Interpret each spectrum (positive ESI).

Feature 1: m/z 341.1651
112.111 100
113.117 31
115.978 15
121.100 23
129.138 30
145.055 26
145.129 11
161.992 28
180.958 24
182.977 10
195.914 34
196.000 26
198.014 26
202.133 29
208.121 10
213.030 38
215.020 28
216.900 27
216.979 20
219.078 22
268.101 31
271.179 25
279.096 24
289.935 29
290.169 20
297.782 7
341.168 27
Tentatively Eticlopride, CCc1cc(Cl)c(OC)c(C(=O)NCC2CCCN2CC)c1O (C17H25ClN2O3, [M+H]+). Much of the strong signal is not assigned to this ion. Retention 3.6 min.

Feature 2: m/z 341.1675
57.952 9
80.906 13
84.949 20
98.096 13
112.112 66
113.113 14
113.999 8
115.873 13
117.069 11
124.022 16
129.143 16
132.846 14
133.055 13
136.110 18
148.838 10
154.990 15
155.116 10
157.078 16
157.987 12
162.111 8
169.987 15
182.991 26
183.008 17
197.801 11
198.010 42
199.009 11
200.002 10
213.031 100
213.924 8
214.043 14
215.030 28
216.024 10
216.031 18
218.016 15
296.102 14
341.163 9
Best ion formula, uncertain: C20H25N2OS+. This scan alone may not settle the call. Much of the strong signal is not assigned to this ion. Retention 3.8 min.

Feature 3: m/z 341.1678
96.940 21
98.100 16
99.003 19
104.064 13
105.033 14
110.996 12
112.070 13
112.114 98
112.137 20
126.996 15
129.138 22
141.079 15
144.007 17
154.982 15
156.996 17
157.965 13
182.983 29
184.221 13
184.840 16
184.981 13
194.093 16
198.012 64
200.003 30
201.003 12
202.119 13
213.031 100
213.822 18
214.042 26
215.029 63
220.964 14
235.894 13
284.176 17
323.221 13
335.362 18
Best ion formula, uncertain: C20H25N2OS+. This scan alone may not settle the call. Much of the strong signal is not assigned to this ion. Retention 3.8 min.

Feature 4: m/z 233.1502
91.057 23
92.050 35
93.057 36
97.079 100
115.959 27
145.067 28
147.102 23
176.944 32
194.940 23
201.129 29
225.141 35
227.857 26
Best ion formula, uncertain: C9H18N6Na+. This ion alone may not settle the call. Much of the strong signal is not assigned to this ion. Retention 3.9 min.

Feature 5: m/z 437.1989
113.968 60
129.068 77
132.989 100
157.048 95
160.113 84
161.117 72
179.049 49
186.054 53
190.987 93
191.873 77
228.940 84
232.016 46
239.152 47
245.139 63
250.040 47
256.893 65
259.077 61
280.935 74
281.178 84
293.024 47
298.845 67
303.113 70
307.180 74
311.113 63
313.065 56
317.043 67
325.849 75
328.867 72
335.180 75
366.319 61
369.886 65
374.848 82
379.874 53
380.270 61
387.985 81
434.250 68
Best ion formula, uncertain: C24H30NaO6+. This ion alone may not settle the call. Much of the strong signal is not assigned to this ion. Retention 5.2 min.

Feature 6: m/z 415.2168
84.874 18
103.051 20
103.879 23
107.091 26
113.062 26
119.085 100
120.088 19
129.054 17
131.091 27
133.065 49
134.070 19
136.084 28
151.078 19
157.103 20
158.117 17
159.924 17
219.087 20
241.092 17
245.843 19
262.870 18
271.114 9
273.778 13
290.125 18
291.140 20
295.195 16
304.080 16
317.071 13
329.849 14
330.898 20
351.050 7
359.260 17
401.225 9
Best ion formula, uncertain: C24H31O6+. This scan alone may not settle the call. Much of the strong signal is not assigned to this ion. Retention 5.4 min.

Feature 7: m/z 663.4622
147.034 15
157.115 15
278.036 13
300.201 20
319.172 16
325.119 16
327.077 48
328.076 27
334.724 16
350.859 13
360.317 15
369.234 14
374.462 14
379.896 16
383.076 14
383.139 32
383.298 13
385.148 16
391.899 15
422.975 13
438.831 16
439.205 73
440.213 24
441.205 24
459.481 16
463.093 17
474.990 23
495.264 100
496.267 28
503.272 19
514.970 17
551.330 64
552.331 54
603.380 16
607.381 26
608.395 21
The ion is C42H64O4P+. This scan alone may not settle the call. Retention 6.2 min.

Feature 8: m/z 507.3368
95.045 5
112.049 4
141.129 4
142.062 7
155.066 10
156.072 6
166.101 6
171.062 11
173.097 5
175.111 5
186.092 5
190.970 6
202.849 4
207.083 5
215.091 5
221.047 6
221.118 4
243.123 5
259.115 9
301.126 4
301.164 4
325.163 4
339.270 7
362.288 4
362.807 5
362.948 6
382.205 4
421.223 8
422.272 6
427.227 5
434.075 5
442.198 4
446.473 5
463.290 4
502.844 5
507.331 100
Best ion formula, uncertain: C29H47O7+. This scan alone may not settle the call. Retention 6.2 min.

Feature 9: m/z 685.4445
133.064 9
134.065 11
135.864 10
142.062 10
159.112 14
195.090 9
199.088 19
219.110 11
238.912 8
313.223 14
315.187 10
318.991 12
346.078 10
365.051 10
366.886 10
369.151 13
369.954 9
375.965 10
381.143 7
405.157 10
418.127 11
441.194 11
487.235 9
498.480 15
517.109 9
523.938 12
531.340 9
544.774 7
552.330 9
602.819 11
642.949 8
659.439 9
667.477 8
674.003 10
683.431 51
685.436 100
Best ion formula, uncertain: C42H63NaO4P+. This ion alone may not settle the call. Retention 6.2 min.

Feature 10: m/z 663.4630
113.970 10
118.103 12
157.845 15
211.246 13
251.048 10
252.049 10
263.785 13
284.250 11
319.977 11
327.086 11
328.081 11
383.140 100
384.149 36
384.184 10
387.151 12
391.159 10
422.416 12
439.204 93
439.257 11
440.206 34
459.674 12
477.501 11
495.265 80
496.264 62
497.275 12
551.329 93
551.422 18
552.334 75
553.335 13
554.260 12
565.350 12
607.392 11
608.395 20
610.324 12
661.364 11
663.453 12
Likely Tris(2,4-di-tert-butylphenyl)phosphate, CC(C)(C)c1ccc(OP(=O)(Oc2ccc(C(C)(C)C)cc2C(C)(C)C)Oc2ccc(C(C)(C)C)cc2C(C)(C)C)c(C(C)(C)C)c1 (C42H63O4P, [M+H]+). Likely class: Organic phosphoric acids and derivatives. Estimated probability 0.81. Retention 7.0 min.
Peaks: 383.140: C22H24O4P+ | 439.204: C26H32O4P+ | 495.265: C30H40O4P+ loss of C12H24 | 497.275: C30H42O4P+ loss of C12H22 | 551.329: C34H48O4P+ loss of C8H16 | 607.392: C38H56O4P+ loss of C4H8 | 663.453: precursor
Ranked candidates for C42H63O4P [M+H]+: Tris(2,4-di-tert-butylphenyl)phosphate, CC(C)(C)c1ccc(OP(=O)(Oc2ccc(C(C)(C)C)cc2C(C)(C)C)Oc2ccc(C(C)(C)C)cc2C(C)(C)C)c(C(C)(C)C)c1 0.81 | something else 0.19

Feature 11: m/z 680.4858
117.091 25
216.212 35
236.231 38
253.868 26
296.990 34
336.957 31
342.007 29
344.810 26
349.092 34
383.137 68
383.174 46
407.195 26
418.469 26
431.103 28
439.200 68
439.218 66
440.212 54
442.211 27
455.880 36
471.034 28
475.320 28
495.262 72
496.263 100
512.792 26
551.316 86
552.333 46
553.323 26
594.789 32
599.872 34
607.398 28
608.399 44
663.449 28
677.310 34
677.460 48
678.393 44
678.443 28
Best ion formula, uncertain: C42H67NO4P+. This scan alone may not settle the call. Retention 7.1 min.

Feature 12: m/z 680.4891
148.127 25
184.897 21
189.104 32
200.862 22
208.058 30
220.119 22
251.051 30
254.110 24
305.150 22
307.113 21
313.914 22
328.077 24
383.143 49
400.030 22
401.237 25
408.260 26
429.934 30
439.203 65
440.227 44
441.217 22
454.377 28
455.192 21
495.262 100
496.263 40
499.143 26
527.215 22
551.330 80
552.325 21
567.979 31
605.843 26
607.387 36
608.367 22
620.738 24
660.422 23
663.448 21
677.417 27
Best ion formula, uncertain: C42H67NO4P+. This scan alone may not settle the call. Retention 7.2 min.

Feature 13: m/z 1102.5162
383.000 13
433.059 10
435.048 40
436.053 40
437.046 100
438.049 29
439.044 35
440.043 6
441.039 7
Best ion formula, uncertain: C52H80NO24+. Estimated probability 0.56. Retention 7.2 min.

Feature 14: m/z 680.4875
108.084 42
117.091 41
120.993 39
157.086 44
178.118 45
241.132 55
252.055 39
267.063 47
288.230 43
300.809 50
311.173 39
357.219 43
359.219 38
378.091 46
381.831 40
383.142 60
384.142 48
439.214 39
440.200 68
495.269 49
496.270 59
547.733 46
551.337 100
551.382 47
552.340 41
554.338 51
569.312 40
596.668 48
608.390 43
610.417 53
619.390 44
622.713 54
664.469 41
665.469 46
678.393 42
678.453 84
Best ion formula, uncertain: C42H67NO4P+. This scan alone may not settle the call. Retention 7.3 min.

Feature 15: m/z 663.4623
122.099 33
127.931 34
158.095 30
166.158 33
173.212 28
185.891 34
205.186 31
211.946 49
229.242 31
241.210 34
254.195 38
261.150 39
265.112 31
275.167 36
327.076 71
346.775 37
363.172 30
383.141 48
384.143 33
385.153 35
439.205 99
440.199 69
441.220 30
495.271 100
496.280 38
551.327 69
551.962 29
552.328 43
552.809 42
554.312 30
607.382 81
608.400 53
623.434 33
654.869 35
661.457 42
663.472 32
Best ion formula, uncertain: C42H64O4P+. This scan alone may not settle the call. Retention 7.4 min.

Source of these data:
Mass spectrometer: maXis
Run type: standard
Extract: methanol
Dose: 10 µM
Study: NIH Pharmacologically Active Library
